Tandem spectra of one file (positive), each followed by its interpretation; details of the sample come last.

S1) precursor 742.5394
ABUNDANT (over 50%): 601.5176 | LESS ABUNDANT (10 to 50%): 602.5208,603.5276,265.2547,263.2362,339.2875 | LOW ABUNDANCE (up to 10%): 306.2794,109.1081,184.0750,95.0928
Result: Composition C41H77NO8P+; not identified further. Likely class: Glycerophospholipids. A better scan would help confirm this. Estimated probability 0.92. RT = 8.5 min.
Annotated peaks: 306.2794 = C20H36NO+; 265.2547 = C18H33O+; 184.0750 = C5H15NO4P+

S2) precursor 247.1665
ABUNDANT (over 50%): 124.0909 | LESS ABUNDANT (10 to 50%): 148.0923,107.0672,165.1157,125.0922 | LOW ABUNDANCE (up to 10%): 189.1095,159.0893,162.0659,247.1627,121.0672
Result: Best ion formula, uncertain: C12H19N6+. A better scan would help confirm this. Much of the strong signal is not assigned to this ion. RT = 8.6 min

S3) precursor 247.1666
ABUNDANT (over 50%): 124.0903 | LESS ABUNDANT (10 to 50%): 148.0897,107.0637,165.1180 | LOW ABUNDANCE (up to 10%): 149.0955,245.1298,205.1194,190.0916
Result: Best ion formula, uncertain: C12H19N6+. A better scan would help confirm this. Much of the strong signal is not assigned to this ion. RT = 8.6 min

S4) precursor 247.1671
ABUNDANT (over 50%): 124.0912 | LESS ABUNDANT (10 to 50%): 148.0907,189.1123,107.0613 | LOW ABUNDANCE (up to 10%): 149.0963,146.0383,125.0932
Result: Best ion formula, uncertain: C12H19N6+. The call may need more than this one scan. Much of the strong signal is not assigned to this ion. RT = 8.7 min

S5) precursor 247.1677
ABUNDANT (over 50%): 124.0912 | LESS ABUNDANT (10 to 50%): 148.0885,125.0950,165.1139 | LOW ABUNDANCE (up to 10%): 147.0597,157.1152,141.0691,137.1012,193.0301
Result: Best ion formula, uncertain: C12H19N6+. The call may need more than this one scan. Much of the strong signal is not assigned to this ion. RT = 8.7 min

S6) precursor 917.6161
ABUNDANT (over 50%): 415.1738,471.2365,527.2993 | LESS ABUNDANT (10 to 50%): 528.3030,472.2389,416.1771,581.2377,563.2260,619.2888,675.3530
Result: [M+H]+ of C56H84O10; best candidate, uncertain: CC(C)(C)c1cc(CCC(=O)OCC(CO)(COC(=O)CCc2cc(C(C)(C)C)c(O)c(C(C)(C)C)c2)COC(=O)CCc2cc(C(C)(C)C)c(O)c(C(C)(C)C)c2)cc(C(C)(C)C)c1O. A better scan would help confirm this. Estimated probability 0.68. RT = 8.7 min.
Chance of each structure for C56H84O10 [M+H]+: CC(C)(C)c1cc(CCC(=O)OCC(CO)(COC(=O)CCc2cc(C(C)(C)C)c(O)c(C(C)(C)C)c2)COC(=O)CCc2cc(C(C)(C)C)c(O)c(C(C)(C)C)c2)cc(C(C)(C)C)c1O, p=0.68; other, p=0.32
Annotated peaks: 675.3530 = C40H51O9+; 619.2888 = C36H43O9+; 581.2377 = C32H37O10+; 527.2993 = C31H43O7+; 471.2365 = C34H31O2+; 415.1738 = C30H23O2+

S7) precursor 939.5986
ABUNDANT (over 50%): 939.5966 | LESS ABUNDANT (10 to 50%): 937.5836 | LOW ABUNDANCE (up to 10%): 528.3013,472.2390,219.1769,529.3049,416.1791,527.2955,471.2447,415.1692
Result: Best ion formula, uncertain: C56H84NaO10+. Another ion of the same compound would help confirm this. Estimated probability 0.81. RT = 8.7 min.
Annotated peaks: 939.5966 = precursor; 219.1769 = C15H23O+

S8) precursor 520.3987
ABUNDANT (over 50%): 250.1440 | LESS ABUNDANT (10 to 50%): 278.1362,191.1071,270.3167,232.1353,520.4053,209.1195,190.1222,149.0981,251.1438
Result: By mass alone: 149.0981 C10H13O+. No confident formula. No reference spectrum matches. RT = 8.8 min

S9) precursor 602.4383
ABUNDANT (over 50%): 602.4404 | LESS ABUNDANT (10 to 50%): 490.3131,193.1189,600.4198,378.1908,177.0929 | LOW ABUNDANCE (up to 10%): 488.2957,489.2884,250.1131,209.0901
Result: Best ion formula, uncertain: C34H61NNaO6+. A better scan would help confirm this. RT = 8.8 min

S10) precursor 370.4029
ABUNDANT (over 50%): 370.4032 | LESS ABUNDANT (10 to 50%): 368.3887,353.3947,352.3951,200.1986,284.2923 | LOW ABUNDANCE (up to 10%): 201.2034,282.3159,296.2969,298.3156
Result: Best ion formula, uncertain: C24H52NO+. RT = 8.9 min

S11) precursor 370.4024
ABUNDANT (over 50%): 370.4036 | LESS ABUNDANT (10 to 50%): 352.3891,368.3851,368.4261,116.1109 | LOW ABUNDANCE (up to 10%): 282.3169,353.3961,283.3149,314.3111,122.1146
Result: Best ion formula, uncertain: C24H52NO+. A better scan would help confirm this. RT = 8.9 min

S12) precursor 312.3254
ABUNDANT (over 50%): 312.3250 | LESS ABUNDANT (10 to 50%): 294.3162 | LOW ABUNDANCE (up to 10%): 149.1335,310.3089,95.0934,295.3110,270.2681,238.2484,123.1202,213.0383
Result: Composition C20H42NO+; not identified further. RT = 9.0 min

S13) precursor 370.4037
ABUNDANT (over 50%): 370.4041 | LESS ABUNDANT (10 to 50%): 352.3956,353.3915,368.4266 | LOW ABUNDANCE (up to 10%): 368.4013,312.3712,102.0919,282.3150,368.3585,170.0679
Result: Best ion formula, uncertain: C24H52NO+. RT = 9.0 min

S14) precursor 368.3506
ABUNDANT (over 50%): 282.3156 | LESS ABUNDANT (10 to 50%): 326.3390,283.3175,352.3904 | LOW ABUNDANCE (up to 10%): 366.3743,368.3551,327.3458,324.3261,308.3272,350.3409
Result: Composition C23H46NO2+; not identified further. A better scan would help confirm this. Estimated probability 0.91. RT = 9.1 min.
Annotated peaks: 368.3551 = precursor; 324.3261 = C21H42NO+; 282.3156 = C19H40N+

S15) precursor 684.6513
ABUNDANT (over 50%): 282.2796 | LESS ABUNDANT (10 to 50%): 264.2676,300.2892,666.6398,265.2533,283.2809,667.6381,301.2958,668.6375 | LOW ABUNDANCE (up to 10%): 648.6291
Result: A weak lead: Cer 42:0;O4, C42H85NO5, [M+H]+. Estimated probability 0.52. RT = 9.1 min.
Annotated peaks: 666.6398 = C42H84NO4+; 648.6291 = C42H82NO3+; 300.2892 = C18H38NO2+; 282.2796 = C18H36NO+; 265.2533 = C18H33O+

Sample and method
Mass spectrometer: impact
Study design: Extracts of Trachymyrmex septentrionalis fungus garden and ants (adults, and treated groups) colonized or treated with three Trichoderma strains, compared with PBS control. The design aims to profile metabolites produced by Trichoderma in fungus gardens.
Sample: run type: blank
Dataset: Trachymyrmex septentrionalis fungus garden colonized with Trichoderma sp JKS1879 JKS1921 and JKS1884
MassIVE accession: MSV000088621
